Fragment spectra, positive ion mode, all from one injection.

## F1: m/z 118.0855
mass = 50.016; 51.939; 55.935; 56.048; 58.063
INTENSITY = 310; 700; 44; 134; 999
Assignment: The ion is C5H12NO2+. Much of the strong signal is not assigned to this ion. Observed at 3 s.

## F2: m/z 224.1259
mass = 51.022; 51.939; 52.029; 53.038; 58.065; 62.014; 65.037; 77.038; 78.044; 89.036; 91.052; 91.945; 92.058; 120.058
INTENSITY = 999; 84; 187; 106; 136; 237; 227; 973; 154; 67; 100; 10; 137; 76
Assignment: The ion is C12H18NO3+. A better scan would help confirm this. Observed at 6 s.
Peak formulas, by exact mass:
51.022 = C4H3+
53.038 = C4H5+
58.065 = C3H8N+
65.037 = C5H5+
77.038 = C6H5+

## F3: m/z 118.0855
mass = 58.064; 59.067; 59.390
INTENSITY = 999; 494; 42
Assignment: The ion is C5H12NO2+. A better scan would help confirm this. Observed at 11 s.
Peak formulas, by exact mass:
58.064 = C3H8N+ (C2H4O2 lost)

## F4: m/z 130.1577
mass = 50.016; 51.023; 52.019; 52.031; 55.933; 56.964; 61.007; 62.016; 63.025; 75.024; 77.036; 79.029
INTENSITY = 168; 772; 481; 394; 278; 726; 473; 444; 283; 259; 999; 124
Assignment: Ion formula probably C8H20N+. A better scan would help confirm this. Observed at 21 s.

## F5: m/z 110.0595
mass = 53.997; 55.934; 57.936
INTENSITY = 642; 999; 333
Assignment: C6H8NO+; most likely C6H7NO as [M+H]+. No structure assigned. Much of the strong signal is not assigned to this ion. Observed at 25 s.

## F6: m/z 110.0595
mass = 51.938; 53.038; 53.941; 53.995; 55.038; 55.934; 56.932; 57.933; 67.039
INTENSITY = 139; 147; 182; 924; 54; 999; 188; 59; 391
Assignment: The ion is C6H8NO+. A better scan would help confirm this. Much of the strong signal is not assigned to this ion. Observed at 27 s.

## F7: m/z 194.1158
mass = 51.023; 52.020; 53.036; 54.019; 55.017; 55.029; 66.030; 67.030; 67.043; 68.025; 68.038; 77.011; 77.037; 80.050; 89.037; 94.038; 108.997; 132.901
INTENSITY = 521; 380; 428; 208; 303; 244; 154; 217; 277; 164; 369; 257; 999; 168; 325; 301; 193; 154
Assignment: Ion formula probably C11H16NO2+. Much of the strong signal is not assigned to this ion. Observed at 44 s.

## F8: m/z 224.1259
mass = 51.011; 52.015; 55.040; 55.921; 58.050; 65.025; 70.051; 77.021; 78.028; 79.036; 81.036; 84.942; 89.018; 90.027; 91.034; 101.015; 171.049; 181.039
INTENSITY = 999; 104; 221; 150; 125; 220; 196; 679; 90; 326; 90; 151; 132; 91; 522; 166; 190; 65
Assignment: Ion formula probably C12H18NO3+. A better scan would help confirm this. Much of the strong signal is not assigned to this ion. Observed at 47 s.

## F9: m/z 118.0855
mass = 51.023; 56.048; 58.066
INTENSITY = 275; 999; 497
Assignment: The ion is C5H12NO2+. Much of the strong signal is not assigned to this ion. Observed at 48 s.

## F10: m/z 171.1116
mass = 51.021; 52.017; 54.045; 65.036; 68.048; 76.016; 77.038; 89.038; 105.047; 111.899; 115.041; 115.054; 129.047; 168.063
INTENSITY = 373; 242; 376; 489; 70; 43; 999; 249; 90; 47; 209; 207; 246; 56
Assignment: C8H15N2O2+; most likely C8H14N2O2 as [M+H]+. No structure assigned. Observed at 50 s.
Peak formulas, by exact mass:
51.021 = C4H3+
52.017 = C3H2N+
68.048 = C4H6N+
77.038 = C6H5+ (C2H10N2O2 lost)
89.038 = C7H5+ (CH10N2O2 lost)

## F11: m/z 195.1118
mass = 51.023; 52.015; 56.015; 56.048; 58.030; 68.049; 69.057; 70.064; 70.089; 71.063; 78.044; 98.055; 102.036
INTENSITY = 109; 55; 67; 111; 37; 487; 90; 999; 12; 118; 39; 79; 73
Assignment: [M+H]+ of C10H14N2O2; probably O=C1C2CCCN2C(=O)C2CCCN12 or a near isomer. Observed at 50 s.
Structure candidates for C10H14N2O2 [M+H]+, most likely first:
O=C1C2CCCN2C(=O)C2CCCN12 (71%)
C=CCC1NC(=O)C2CCCN2C1=O (5%)
other (24%)
Peak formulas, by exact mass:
51.023 = C4H3+
56.048 = C3H6N+
68.049 = C4H6N+
70.064 = C4H8N+

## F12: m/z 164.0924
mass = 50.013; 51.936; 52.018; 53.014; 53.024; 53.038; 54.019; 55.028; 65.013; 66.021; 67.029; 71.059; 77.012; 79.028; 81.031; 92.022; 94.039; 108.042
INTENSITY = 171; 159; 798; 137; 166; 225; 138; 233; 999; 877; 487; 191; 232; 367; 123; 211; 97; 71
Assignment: Likely 6-dimethylaminopurine, CN(C)c1ncnc2nc[nH]c12 (C7H9N5, [M+H]+). Observed at 54 s.
Structure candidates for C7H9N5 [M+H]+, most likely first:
6-dimethylaminopurine, CN(C)c1ncnc2nc[nH]c12 (85%)
other (15%)
Peak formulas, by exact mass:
52.018 = C3H2N+
53.014 = C2HN2+
53.038 = C4H5+
55.028 = C2H3N2+
65.013 = C3HN2+ (C4H9N3 lost)
67.029 = C3H3N2+ (C4H7N3 lost)
71.059 = C3H7N2+ (C4H3N3 lost)
77.012 = C4HN2+ (C3H9N3 lost)
79.028 = C4H3N2+ (C3H7N3 lost)
94.039 = C4H4N3+ (C3H6N2 lost)

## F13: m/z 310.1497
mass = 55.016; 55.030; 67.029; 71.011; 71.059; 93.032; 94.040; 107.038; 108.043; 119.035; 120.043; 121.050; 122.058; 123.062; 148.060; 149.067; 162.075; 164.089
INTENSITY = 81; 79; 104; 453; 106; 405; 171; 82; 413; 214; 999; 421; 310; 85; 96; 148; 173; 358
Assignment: [M+H]+ of C13H19N5O4; a weak lead is COC1C(CO)OC(n2cnc3c(N(C)C)ncnc32)C1O or something close to it. Observed at 54 s.
Structure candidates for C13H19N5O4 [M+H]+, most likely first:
COC1C(CO)OC(n2cnc3c(N(C)C)ncnc32)C1O (14%)
COC1C(O)C(CO)OC1n1cnc2c(N(C)C)ncnc21 (5%)
COCC1OC(n2cnc3c(N(C)C)ncnc32)C(O)C1O (in silico) (5%)
other (76%)
Peak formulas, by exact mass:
55.030 = C2H3N2+
67.029 = C3H3N2+
71.059 = C3H7N2+
93.032 = C6H5O+
94.040 = C4H4N3+

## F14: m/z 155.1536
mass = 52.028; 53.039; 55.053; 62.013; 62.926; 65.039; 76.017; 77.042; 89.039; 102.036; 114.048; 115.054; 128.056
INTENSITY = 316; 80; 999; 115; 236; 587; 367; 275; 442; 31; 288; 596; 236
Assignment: The ion is C9H19N2+. A better scan would help confirm this. Much of the strong signal is not assigned to this ion. Observed at 55 s.

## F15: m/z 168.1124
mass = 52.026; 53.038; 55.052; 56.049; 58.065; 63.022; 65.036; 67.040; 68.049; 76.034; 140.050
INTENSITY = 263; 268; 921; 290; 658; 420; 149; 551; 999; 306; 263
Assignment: C8H14N3O+; most likely C8H13N3O as [M+H]+. No structure assigned. Observed at 55 s.
Structure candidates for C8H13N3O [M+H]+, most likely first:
CN1CCc2nc(N)oc2CC1 (10%)
O=NN1C=CN(CC2CC2)CC1 (in silico) (5%)
(dicyclopropylmethylideneamino)urea, NC(=O)NN=C(C1CC1)C1CC1 (3%)
other (82%)
Peak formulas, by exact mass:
53.038 = C4H5+
56.049 = C3H6N+
58.065 = C3H8N+
63.022 = C5H3+
68.049 = C4H6N+

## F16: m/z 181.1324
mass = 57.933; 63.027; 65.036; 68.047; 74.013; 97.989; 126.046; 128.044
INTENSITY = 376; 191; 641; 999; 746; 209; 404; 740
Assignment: The ion is C10H17N2O+. A better scan would help confirm this. Much of the strong signal is not assigned to this ion. Observed at 58 s.

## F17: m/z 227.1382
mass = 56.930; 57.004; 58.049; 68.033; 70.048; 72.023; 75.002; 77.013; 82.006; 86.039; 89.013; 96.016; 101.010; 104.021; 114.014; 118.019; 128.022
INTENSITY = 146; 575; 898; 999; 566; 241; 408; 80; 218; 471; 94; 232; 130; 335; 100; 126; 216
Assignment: Ion formula probably C11H19N2O3+. A better scan would help confirm this. Much of the strong signal is not assigned to this ion. Observed at 61 s.

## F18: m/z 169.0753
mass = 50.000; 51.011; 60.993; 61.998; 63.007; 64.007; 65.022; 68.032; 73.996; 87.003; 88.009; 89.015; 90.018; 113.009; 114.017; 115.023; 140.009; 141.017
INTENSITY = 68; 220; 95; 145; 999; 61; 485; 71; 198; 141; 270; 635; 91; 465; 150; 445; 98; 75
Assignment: The ion is C11H9N2+. A better scan would help confirm this. Much of the strong signal is not assigned to this ion. Observed at 62 s.

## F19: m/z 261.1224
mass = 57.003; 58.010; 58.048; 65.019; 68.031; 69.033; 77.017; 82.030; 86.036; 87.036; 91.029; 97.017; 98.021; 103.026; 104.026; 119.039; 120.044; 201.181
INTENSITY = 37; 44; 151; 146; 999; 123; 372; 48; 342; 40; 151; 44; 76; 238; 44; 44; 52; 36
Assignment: The ion is C14H17N2O3+. A better scan would help confirm this. Much of the strong signal is not assigned to this ion. Observed at 63 s.

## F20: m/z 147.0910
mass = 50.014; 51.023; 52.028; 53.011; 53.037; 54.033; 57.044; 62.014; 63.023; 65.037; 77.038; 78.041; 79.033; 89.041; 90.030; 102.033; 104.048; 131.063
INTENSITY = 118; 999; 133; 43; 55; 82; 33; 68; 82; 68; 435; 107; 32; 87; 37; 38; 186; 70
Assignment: Likely Dimethylbenzimidazole, Cc1cc2nc[nH]c2cc1C (C9H10N2, [M+H]+). Observed at 65 s.
Structure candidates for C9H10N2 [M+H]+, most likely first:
Dimethylbenzimidazole, Cc1cc2nc[nH]c2cc1C (72%)
other (28%)
Peak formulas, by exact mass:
51.023 = C4H3+ (C5H8N2 lost)
53.037 = C4H5+ (C5H6N2 lost)
54.033 = C3H4N+ (C6H7N lost)
63.023 = C5H3+ (C4H8N2 lost)
65.037 = C5H5+ (C4H6N2 lost)
77.038 = C6H5+ phenyl
104.048 = C7H6N+ (C2H5N lost)

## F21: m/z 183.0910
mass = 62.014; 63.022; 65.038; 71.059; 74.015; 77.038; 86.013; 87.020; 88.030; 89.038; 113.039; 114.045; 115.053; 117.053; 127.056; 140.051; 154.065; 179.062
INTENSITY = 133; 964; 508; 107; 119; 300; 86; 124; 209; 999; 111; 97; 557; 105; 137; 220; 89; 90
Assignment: Tentatively Harman, Cc1nccc2c1[nH]c1ccccc12 (C12H10N2, [M+H]+). Observed at 67 s.
Structure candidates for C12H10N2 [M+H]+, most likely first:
Harman, Cc1nccc2c1[nH]c1ccccc12 (52%)
Marinoquinoline A, Cc1nc2ccccc2c2cc[nH]c12 (3%)
other (45%)
Peak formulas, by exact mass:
63.022 = C5H3+
65.038 = C5H5+
77.038 = C6H5+
89.038 = C7H5+ (C5H6N2 lost)
113.039 = C9H5+ (C3H6N2 lost)
115.053 = C9H7+ (C3H4N2 lost)
154.065 = C11H8N+ (CH3N lost)

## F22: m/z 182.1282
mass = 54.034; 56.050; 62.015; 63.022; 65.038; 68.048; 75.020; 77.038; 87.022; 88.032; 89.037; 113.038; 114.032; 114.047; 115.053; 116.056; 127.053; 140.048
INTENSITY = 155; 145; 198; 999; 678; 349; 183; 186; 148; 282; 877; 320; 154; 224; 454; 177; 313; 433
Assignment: Ion formula probably C9H16N3O+. Observed at 67 s.
Peak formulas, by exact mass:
54.034 = C3H4N+
56.050 = C3H6N+
63.022 = C5H3+
65.038 = C5H5+
68.048 = C4H6N+
77.038 = C6H5+
89.037 = C7H5+ (C2H11N3O lost)

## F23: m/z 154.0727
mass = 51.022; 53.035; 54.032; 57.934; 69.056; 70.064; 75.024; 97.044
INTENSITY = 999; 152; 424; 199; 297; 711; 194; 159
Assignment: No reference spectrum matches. No confident formula. Observed at 71 s.

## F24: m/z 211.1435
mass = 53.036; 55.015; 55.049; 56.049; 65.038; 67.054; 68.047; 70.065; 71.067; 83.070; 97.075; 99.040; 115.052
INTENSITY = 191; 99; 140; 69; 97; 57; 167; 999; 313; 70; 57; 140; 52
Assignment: C11H19N2O2+; most likely C11H18N2O2 as [M+H]+. No structure assigned. A better scan would help confirm this. Observed at 73 s.
Structure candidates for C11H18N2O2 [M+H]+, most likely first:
Cyclo(proline-leucine), CC(C)CC1NC(=O)C2CCCN2C1=O (19%)
other (81%)
Peak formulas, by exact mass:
56.049 = C3H6N+
65.038 = C5H5+
67.054 = C5H7+
70.065 = C4H8N+
97.075 = C5H9N2+
115.052 = C9H7+ (C2H12N2O2 lost)

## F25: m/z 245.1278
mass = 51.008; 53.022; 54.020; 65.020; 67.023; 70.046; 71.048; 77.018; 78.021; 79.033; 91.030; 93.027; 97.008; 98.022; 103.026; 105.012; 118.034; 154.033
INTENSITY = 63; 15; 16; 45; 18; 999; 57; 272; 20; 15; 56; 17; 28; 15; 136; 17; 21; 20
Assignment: Ion formula probably C14H17N2O2+. A better scan would help confirm this. Much of the strong signal is not assigned to this ion. Observed at 75 s.

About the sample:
Sample origin: Antarctic bacteria
Acquired on: Agilent QTOF
Project: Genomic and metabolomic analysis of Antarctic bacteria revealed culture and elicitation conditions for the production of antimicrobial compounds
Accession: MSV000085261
